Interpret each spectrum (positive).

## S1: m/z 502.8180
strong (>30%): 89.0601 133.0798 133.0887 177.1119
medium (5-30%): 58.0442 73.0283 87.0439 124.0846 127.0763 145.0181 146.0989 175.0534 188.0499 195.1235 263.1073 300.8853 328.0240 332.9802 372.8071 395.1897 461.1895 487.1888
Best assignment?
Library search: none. No formula scored well. By mass alone: 127.0763 C7H11O2+, 89.0601 C4H9O2+, 87.0439 C4H7O2+, 73.0283 C3H5O2+. Often a marker: 89.0601 (polyethylene glycol unit); isomers are possible. Observed at 3.7 min.

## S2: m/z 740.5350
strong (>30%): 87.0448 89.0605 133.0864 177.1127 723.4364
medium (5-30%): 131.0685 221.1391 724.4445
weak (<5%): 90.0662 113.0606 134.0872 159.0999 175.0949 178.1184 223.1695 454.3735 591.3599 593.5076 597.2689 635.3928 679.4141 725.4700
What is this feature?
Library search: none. No formula scored well. By mass alone: 133.0864 C6H13O3+, 89.0605 C4H9O2+, 87.0448 C4H7O2+. Often a marker: 133.0864 (polyethylene glycol unit), 89.0605 (polyethylene glycol unit); isomers are possible. Observed at 3.5 min.

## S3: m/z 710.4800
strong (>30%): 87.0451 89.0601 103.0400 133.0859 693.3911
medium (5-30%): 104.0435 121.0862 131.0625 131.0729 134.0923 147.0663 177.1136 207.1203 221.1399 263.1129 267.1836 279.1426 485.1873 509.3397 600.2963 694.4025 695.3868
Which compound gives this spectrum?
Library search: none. No formula scored well. By mass alone: 121.0862 C5H13O3+, 89.0601 C4H9O2+. Often a marker: 89.0601 (polyethylene glycol unit); isomers are possible. Observed at 3.5 min.

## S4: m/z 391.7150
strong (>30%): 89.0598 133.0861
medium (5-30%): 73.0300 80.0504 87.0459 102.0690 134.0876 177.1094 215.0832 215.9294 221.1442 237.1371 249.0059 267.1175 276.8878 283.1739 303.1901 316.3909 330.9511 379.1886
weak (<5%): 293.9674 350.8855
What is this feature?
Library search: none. No formula scored well. By mass alone: 133.0861 C6H13O3+, 89.0598 C4H9O2+. Often a marker: 133.0861 (polyethylene glycol unit), 89.0598 (polyethylene glycol unit); isomers are possible. Observed at 3.5 min.

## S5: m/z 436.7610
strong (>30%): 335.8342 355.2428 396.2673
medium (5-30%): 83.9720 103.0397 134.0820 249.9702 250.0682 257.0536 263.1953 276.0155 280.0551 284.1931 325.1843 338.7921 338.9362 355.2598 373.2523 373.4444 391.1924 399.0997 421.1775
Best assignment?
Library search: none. No formula scored well. By mass alone: 134.0820 C5H12NO3+, 103.0397 C4H7O3+. Observed at 3.6 min.

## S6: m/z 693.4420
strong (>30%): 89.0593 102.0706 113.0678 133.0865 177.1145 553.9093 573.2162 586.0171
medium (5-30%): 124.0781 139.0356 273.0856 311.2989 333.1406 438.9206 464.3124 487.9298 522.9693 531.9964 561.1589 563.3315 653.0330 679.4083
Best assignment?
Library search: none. No formula scored well. By mass alone: 133.0865 C6H13O3+, 89.0593 C4H9O2+. Often a marker: 133.0865 (polyethylene glycol unit), 89.0593 (polyethylene glycol unit); isomers are possible. Observed at 3.5 min.

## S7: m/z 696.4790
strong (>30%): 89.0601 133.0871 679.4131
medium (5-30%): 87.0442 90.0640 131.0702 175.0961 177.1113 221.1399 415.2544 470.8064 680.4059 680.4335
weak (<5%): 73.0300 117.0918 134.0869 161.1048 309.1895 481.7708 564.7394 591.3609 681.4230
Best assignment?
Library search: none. No formula scored well. By mass alone: 89.0601 C4H9O2+, 87.0442 C4H7O2+. Often a marker: 89.0601 (polyethylene glycol unit); isomers are possible. Observed at 3.5 min.

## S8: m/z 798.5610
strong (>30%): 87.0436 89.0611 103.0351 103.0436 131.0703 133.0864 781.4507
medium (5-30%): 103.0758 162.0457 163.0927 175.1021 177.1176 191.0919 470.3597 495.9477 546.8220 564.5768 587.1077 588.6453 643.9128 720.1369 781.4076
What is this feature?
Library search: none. No formula scored well. By mass alone: 133.0864 C6H13O3+, 103.0758 C5H11O2+, 87.0436 C4H7O2+. Often a marker: 133.0864 (polyethylene glycol unit); isomers are possible. Observed at 3.5 min.

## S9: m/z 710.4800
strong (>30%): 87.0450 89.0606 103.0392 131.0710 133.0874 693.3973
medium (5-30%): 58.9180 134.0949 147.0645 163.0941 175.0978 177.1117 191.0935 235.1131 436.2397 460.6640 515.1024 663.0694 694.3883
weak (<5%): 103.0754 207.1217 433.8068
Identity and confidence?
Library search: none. No formula scored well. By mass alone: 131.0710 C6H11O3+, 103.0392 C4H7O3+, 89.0606 C4H9O2+. Often a marker: 89.0606 (polyethylene glycol unit); isomers are possible. Observed at 3.5 min.

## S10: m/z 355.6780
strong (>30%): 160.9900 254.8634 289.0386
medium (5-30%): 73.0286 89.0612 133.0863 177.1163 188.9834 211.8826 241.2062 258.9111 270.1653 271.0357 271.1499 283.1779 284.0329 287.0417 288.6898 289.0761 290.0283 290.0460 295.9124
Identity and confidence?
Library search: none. No formula scored well. By mass alone: 133.0863 C6H13O3+, 73.0286 C3H5O2+. Often a marker: 133.0863 (polyethylene glycol unit); isomers are possible. Observed at 3.5 min.

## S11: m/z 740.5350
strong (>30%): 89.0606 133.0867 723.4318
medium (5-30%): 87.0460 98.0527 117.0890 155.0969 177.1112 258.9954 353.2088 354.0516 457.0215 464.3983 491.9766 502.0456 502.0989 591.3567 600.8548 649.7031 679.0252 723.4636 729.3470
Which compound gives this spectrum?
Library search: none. No formula scored well. By mass alone: 133.0867 C6H13O3+, 89.0606 C4H9O2+. Often a marker: 133.0867 (polyethylene glycol unit), 89.0606 (polyethylene glycol unit); isomers are possible. Observed at 3.5 min.

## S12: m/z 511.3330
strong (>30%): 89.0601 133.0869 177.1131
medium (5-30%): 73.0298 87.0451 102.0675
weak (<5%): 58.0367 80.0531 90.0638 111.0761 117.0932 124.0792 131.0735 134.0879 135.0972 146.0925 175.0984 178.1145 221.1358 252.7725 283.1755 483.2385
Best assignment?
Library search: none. No formula scored well. By mass alone: 133.0869 C6H13O3+, 89.0601 C4H9O2+. Often a marker: 133.0869 (polyethylene glycol unit), 89.0601 (polyethylene glycol unit); isomers are possible. Observed at 3.7 min.

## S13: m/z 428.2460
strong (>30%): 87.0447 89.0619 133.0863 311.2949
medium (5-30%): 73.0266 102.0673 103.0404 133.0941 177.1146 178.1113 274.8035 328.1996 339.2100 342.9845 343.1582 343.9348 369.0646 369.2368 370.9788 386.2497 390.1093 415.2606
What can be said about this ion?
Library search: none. No formula scored well. By mass alone: 133.0863 C6H13O3+, 87.0447 C4H7O2+. Often a marker: 133.0863 (polyethylene glycol unit); isomers are possible. Observed at 3.6 min.

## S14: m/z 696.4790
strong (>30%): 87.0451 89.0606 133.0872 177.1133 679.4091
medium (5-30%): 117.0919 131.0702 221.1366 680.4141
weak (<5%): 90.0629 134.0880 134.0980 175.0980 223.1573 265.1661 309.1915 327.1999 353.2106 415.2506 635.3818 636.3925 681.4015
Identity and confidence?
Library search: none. No formula scored well. By mass alone: 117.0919 C6H13O2+, 89.0606 C4H9O2+. Often a marker: 89.0606 (polyethylene glycol unit); isomers are possible. Observed at 3.4 min.

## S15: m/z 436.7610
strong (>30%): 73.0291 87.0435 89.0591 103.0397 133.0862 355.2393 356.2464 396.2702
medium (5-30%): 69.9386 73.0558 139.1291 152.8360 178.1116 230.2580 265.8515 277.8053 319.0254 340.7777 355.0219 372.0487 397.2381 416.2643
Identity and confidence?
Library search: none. No formula scored well. By mass alone: 133.0862 C6H13O3+, 103.0397 C4H7O3+, 87.0435 C4H7O2+, 73.0291 C3H5O2+. Often a marker: 133.0862 (polyethylene glycol unit); isomers are possible. Observed at 3.6 min.

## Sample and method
Organism listed for the study: Lecanicillium psalliotae
MS platform: Xevo TQ MS
Study design: Pure cultures of the hyperparasitic fungus Lecanicillium psalliotae were grown on different solid substrates (oats, brown rice, white rice, coffee) to compare their metabolite profiles. Runs include blanks and a pooled QC.
Strain: H35
Project: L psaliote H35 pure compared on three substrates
Tags: Hyperparasite fungi
